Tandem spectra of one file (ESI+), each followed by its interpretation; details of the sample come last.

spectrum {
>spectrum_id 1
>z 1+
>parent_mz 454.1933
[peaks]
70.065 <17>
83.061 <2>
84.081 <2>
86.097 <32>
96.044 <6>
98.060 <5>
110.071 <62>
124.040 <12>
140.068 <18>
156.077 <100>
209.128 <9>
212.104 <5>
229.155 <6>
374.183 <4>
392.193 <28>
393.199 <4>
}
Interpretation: By mass alone: 156.077 C6H10N3O2+, 124.040 C6H6NO2+, 110.071 C5H8N3+, 96.044 C5H6NO+, 86.097 C5H12N+, 70.065 C4H8N+. No formula scored well. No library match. RT 1.1 min.

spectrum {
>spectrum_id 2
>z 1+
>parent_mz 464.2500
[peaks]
70.065 <16> = C4H8N+
72.081 <3>
78.940 <2>
84.081 <3>
86.097 <4> = C5H12N+
110.071 <22> = C5H8N3+
116.071 <16> = C5H10NO2+
128.844 <2>
129.102 <3>
136.076 <100> = C8H10NO+
137.079 <3>
140.068 <12>
147.045 <3>
170.911 <2>
173.092 <16> = C7H13N2O3+
181.097 <31> = C9H13N2O2+
201.903 <2>
202.085 <3>
275.103 <8> = C14H15N2O4+
283.140 <4>
292.128 <20> = C14H18N3O4+
336.131 <3>
349.221 <3>
350.205 <10>
375.236 <21>
376.240 <2>
447.222 <18>
464.249 <63> = precursor
}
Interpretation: Tentative composition C22H34N5O6+. RT 1.2 min.

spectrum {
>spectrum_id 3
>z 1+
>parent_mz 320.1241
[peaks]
70.065 <10> = C4H8N+
72.081 <8> = C4H10N+
84.045 <3>
84.081 <20> = C5H10N+
86.097 <9> = C5H12N+
88.039 <6> = C3H6NO2+
110.071 <18> = C5H8N3+
116.071 <7> = C5H10NO2+
129.102 <2>
130.065 <23> = C9H8N+
132.081 <27> = C9H10N+
144.081 <44> = C10H10N+
159.092 <100> = C10H11N2+
160.096 <3>
170.060 <30> = C11H8NO+
261.088 <5> = C13H13N2O4+ (C2H5NO lost)
303.098 <50> = C15H15N2O5+ (NH3 lost)
304.101 <5>
}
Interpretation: [M+H]+ of C15H17N3O5; probably Tryptophyl-Aspartate, NC(Cc1c[nH]c2ccccc12)C(=O)NC(CC(=O)O)C(=O)O or a near isomer. Likely class: Carboxylic acids and derivatives. RT 1.2 min.
Ranked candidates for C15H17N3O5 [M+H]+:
- Tryptophyl-Aspartate, NC(Cc1c[nH]c2ccccc12)C(=O)NC(CC(=O)O)C(=O)O 71%
- something else 29%

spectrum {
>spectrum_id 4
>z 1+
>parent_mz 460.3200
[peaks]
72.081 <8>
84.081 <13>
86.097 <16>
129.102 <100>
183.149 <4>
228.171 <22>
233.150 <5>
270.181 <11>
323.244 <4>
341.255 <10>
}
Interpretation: By mass alone: 129.102 C6H13N2O+, 86.097 C5H12N+, 84.081 C5H10N+, 72.081 C4H10N+. Formula candidates: C23H46N3O4S+ 0.14. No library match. RT 1.1 min.

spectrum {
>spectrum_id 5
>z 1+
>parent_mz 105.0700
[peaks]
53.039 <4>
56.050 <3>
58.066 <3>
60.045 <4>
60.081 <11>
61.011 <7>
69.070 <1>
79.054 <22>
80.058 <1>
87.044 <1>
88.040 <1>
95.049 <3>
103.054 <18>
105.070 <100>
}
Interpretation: Composition C8H9+; not identified further. RT 1.1 min.

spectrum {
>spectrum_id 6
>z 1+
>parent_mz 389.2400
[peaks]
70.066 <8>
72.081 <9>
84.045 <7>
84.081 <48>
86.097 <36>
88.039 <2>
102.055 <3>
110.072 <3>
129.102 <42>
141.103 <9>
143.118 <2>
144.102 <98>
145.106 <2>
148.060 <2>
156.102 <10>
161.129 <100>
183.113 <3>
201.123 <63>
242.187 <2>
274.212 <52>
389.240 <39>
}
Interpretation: Formula candidates: C17H33N4O6+ 0.90. The first would be C17H32N4O6 as [M+H]+. Assuming C17H33N4O6+: fragment formulas: 274.212 C13H28N3O3+, 201.123 C9H17N2O3+, 161.129 C7H17N2O2+, 156.102 C8H14NO2+, 144.102 C7H14NO2+, 141.103 C7H13N2O+, 129.102 C6H13N2O+, 86.097 C5H12N+, 84.081 C5H10N+, 84.045 C4H6NO+, 72.081 C4H10N+, 70.066 C4H8N+. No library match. RT 1.1 min.

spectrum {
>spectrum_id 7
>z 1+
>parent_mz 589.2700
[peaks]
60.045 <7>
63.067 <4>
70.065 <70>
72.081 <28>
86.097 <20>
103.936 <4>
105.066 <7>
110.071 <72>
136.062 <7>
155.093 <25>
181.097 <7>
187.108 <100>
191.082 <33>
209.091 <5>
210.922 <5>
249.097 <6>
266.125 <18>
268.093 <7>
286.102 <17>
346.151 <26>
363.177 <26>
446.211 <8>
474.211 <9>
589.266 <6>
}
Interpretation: By mass alone: 155.093 C6H11N4O+, 110.071 C5H8N3+, 105.066 C3H9N2O2+, 86.097 C5H12N+, 72.081 C4H10N+, 70.065 C4H8N+, 60.045 C2H6NO+. No formula scored well. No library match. RT 1.2 min.

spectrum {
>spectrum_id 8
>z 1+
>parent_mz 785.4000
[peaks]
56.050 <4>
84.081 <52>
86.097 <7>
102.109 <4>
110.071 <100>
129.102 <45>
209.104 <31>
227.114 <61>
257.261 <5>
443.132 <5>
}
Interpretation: By mass alone: 129.102 C6H13N2O+, 110.071 C5H8N3+, 86.097 C5H12N+, 84.081 C5H10N+. No formula scored well. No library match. RT 1.1 min.

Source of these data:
Source given for the study: food fermentation metagenome
Mass spectrometer: Q Exactive
Study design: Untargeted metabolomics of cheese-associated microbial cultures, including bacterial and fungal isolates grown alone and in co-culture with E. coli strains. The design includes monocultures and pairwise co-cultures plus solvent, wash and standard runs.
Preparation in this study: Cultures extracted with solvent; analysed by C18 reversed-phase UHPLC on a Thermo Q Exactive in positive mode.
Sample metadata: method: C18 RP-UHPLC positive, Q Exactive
Data set: cheese cultures - Jan 2018
